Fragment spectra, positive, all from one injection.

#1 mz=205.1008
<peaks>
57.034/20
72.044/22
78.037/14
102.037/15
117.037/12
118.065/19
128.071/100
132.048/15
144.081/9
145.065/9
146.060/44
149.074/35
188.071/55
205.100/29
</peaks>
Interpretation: Ion C8H17N2O2S+, likely [M+H]+ of C8H16N2O2S; structure open. Estimated probability 0.71. It comes off at 154 s.
Ranked candidates for C8H16N2O2S [M+H]+: CCC(=O)NCCC(=O)NCCS (in silico) (0.15); not listed (0.85)
Peak formulas, by exact mass: 57.034 C3H5O+; 72.044 C3H6NO+; 78.037 C2H8NS+; 102.037 C4H8NS+; 117.037 C5H9OS+ loss of C3H8N2O; 118.065 C8H8N+ loss of H9NO2S; 128.071 C6H10NO2+ loss of C2H7NS; 132.048 C5H10NOS+ loss of C3H7NO; 149.074 C5H13N2OS+ loss of C3H4O; 205.100 C8H17N2O2S+ (precursor)

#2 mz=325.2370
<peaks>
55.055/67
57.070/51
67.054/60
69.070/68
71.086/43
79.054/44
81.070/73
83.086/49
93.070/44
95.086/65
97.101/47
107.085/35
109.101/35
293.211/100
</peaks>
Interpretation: Tentatively the lipid FA 18:3;O2 methyl ester (C19H32O4, [M+H]+). Estimated probability 0.62. It comes off at 9 s.
Peak formulas, by exact mass: 55.055 C4H7+; 57.070 C4H9+; 67.054 C5H7+; 69.070 C5H9+; 71.086 C5H11+; 79.054 C6H7+; 81.070 C6H9+; 83.086 C6H11+; 93.070 C7H9+; 95.086 C7H11+; 97.101 C7H13+; 107.085 C8H11+; 109.101 C8H13+; 293.211 C18H29O3+ loss of CH4O

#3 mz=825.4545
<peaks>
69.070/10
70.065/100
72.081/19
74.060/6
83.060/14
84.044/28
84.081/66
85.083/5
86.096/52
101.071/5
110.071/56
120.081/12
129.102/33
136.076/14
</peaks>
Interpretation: Fragments with one fitting formula: 136.076 C8H10NO+, 129.102 C6H13N2O+, 120.081 C8H10N+, 110.071 C5H8N3+, 101.071 C4H9N2O+, 86.096 C5H12N+, 84.081 C5H10N+, 84.044 C4H6NO+, 83.060 C4H7N2+, 74.060 C3H8NO+, 72.081 C4H10N+, 70.065 C4H8N+, 69.070 C5H9+. Formula: undetermined. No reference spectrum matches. It comes off at 370 s.

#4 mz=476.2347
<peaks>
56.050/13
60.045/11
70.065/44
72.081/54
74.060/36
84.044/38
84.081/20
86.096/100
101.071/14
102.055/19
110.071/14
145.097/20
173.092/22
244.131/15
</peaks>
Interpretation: Ion C19H34N5O9+, likely [M+H]+ of C19H33N5O9; structure open. Estimated probability 0.88. It comes off at 140 s.
Peak formulas, by exact mass: 56.050 C3H6N+; 60.045 C2H6NO+; 70.065 C4H8N+; 72.081 C4H10N+; 74.060 C3H8NO+; 84.044 C4H6NO+; 84.081 C5H10N+; 86.096 C5H12N+; 101.071 C4H9N2O+; 102.055 C4H8NO2+; 110.071 C5H8N3+; 145.097 C6H13N2O2+; 173.092 C7H13N2O3+

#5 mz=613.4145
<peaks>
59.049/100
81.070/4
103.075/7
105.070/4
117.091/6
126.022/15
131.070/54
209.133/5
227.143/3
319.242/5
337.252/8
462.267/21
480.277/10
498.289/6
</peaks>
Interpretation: Ion C30H61O12+, likely [M+H]+ of C30H60O12; structure open. Estimated probability 0.90. It comes off at 175 s.
Ranked candidates for C30H60O12 [M+H]+: CC(O)COC(C)COC(C)COC(C)COC(C)COC(C)COC(C)COC(C)COC(C)COCCC(=O)O (0.16); CC(O)COC(C)COC(C)COC(C)COC(C)COC(C)COC(C)COC(C)COC(C)COC(C)C(=O)O (in silico) (0.08); not listed (0.76)
Peak formulas, by exact mass: 59.049 C3H7O+; 103.075 C5H11O2+; 117.091 C6H13O2+; 131.070 C6H11O3+; 209.133 C16H17+; 319.242 C24H31+; 337.252 C24H33O+

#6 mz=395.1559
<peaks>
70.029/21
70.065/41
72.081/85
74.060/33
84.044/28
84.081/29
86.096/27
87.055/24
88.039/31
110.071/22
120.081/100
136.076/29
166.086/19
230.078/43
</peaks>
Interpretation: Likely Asn-Asp-Phe, NC(=O)CC(N)C(=O)NC(CC(=O)O)C(=O)NC(Cc1ccccc1)C(=O)O or a close isomer (C17H22N4O7, [M+H]+). Estimated probability 0.71. It comes off at 112 s.
Ranked candidates for C17H22N4O7 [M+H]+: Asn-Asp-Phe, NC(=O)CC(N)C(=O)NC(CC(=O)O)C(=O)NC(Cc1ccccc1)C(=O)O (0.71); Asp-Asn-Phe, NC(=O)CC(NC(=O)C(N)CC(=O)O)C(=O)NC(Cc1ccccc1)C(=O)O (0.03); not listed (0.26)
Peak formulas, by exact mass: 70.029 C3H4NO+; 70.065 C4H8N+; 72.081 C4H10N+; 74.060 C3H8NO+; 84.044 C4H6NO+; 84.081 C5H10N+; 86.096 C5H12N+; 87.055 C3H7N2O+; 88.039 C3H6NO2+; 110.071 C5H8N3+; 120.081 C8H10N+; 136.076 C8H10NO+; 166.086 C9H12NO2+; 230.078 C8H12N3O5+

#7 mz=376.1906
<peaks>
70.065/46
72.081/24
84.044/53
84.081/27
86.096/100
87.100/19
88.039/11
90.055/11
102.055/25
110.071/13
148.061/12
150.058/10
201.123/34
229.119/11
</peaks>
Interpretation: [M+H]+ of C15H26N4O7; a weak lead is Asn-Glu-Ile, CCC(C)C(NC(=O)C(CCC(=O)O)NC(=O)C(N)CC(N)=O)C(=O)O or something close to it. What was isolated is the M+1 isotope of that ion. Estimated probability 0.51. It comes off at 59 s.

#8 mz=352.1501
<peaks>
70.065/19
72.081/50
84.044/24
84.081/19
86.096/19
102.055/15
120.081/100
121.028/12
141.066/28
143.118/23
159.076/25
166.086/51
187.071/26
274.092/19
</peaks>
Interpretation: [M+H]+ of C16H21N3O6; a weak lead is Ala-Asp-Phe, CC(N)C(=O)NC(CC(=O)O)C(=O)NC(Cc1ccccc1)C(=O)O or something close to it. Estimated probability 0.63. It comes off at 139 s.
Ranked candidates for C16H21N3O6 [M+H]+: Ala-Asp-Phe, CC(N)C(=O)NC(CC(=O)O)C(=O)NC(Cc1ccccc1)C(=O)O (0.63); not listed (0.37)
Peak formulas, by exact mass: 70.065 C4H8N+; 72.081 C4H10N+; 84.044 C4H6NO+; 84.081 C5H10N+; 86.096 C5H12N+; 102.055 C4H8NO2+; 120.081 C8H10N+; 121.028 C7H5O2+; 141.066 C6H9N2O2+; 143.118 C7H15N2O+; 159.076 C6H11N2O3+; 166.086 C9H12NO2+; 187.071 C7H11N2O4+

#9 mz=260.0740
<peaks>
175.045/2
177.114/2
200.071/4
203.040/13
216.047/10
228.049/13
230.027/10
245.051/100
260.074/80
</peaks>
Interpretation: Ion C14H14NO2S+, likely [M+H]+ of C14H13NO2S; structure open. Estimated probability 0.85. It comes off at 278 s.
Peak formulas, by exact mass: 200.071 C12H10NO2+ loss of C2H4S; 203.040 C11H9NOS+•; 216.047 C12H10NOS+ loss of C2H4O; 228.049 C13H10NOS+ loss of CH4O; 230.027 C12H8NO2S+ loss of C2H6; 245.051 C13H11NO2S+•; 260.074 C14H14NO2S+ (precursor)

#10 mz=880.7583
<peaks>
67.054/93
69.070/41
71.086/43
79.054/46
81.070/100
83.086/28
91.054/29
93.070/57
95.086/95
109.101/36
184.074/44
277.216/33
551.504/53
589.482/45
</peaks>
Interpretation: Fragments with one fitting formula: 109.101 C8H13+, 95.086 C7H11+, 93.070 C7H9+, 91.054 C7H7+, 83.086 C6H11+, 81.070 C6H9+, 79.054 C6H7+, 71.086 C5H11+, 69.070 C5H9+, 67.054 C5H7+. Formula: undetermined. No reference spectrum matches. It comes off at 277 s.

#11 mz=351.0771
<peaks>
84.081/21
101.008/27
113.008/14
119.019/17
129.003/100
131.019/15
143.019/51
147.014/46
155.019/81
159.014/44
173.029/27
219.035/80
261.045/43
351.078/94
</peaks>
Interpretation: Mass differences fit C5H8O4 to 219.035. Fragments with one fitting formula: 84.081 C5H10N+. Formula: undetermined. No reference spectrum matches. It comes off at 24 s.

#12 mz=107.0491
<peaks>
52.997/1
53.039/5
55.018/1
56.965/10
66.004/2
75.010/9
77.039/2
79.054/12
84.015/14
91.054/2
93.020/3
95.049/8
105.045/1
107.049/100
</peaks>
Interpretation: Ion formula C7H7O+; adduct and structure open. It comes off at 136 s.

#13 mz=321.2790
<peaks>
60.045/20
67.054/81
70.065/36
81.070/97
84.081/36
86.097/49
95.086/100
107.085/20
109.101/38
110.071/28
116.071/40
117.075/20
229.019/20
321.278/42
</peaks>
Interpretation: Fragments with one fitting formula: 116.071 C5H10NO2+, 110.071 C5H8N3+, 109.101 C8H13+, 107.085 C8H11+, 95.086 C7H11+, 86.097 C5H12N+, 84.081 C5H10N+, 81.070 C6H9+, 70.065 C4H8N+, 67.054 C5H7+, 60.045 C2H6NO+. Formula: undetermined. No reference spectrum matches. It comes off at 89 s.

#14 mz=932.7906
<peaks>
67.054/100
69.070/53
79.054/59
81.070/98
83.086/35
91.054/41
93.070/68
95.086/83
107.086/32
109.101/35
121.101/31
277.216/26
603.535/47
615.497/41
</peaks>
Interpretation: Tentative composition C57H106NO8+. It comes off at 275 s.
Peak formulas, by exact mass: 67.054 C5H7+; 69.070 C5H9+; 79.054 C6H7+; 81.070 C6H9+; 83.086 C6H11+; 91.054 C7H7+; 93.070 C7H9+; 95.086 C7H11+; 107.086 C8H11+; 109.101 C8H13+; 121.101 C9H13+; 277.216 C18H29O2+; 603.535 C39H71O4+; 615.497 C39H67O5+

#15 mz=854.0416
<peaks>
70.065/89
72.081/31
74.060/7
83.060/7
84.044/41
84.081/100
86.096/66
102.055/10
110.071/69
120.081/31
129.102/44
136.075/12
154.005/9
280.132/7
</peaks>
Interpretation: Fragments with one fitting formula: 136.075 C8H10NO+, 129.102 C6H13N2O+, 120.081 C8H10N+, 110.071 C5H8N3+, 102.055 C4H8NO2+, 86.096 C5H12N+, 84.081 C5H10N+, 84.044 C4H6NO+, 83.060 C4H7N2+, 74.060 C3H8NO+, 72.081 C4H10N+, 70.065 C4H8N+. Formula: undetermined. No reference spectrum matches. It comes off at 375 s.

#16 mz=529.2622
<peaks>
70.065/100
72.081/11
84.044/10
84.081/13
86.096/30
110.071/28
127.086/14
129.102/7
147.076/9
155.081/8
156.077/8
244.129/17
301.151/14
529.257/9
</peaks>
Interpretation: Fragments with one fitting formula: 156.077 C6H10N3O2+, 155.081 C7H11N2O2+, 147.076 C5H11N2O3+, 129.102 C6H13N2O+, 127.086 C6H11N2O+, 110.071 C5H8N3+, 86.096 C5H12N+, 84.081 C5H10N+, 84.044 C4H6NO+, 72.081 C4H10N+, 70.065 C4H8N+. Formula: undetermined. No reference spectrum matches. It comes off at 139 s.

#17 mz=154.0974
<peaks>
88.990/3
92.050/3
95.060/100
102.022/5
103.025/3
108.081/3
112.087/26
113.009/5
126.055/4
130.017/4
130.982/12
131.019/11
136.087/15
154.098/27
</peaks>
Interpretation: Ion C7H12N3O+, likely [M+H]+ of C7H11N3O; structure open. A better scan would help confirm this. Estimated probability 0.88. It comes off at 31 s.
Peak formulas, by exact mass: 95.060 C5H7N2+ loss of C2H5NO; 112.087 C5H10N3+ loss of C2H2O; 136.087 C7H10N3+ loss of H2O; 154.098 C7H12N3O+ (precursor)

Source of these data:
Species: Mus musculus
Mass spectrometer: Q Exactive
Preparation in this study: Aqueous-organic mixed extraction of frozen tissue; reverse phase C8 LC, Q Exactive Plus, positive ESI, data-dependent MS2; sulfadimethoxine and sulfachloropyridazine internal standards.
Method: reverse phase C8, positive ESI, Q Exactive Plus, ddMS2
Treatment: Trypanosoma cruzi infection
Time: 89 days post infection
Material: colon contents
Title: Mice GIMap Large-Intestine Positive
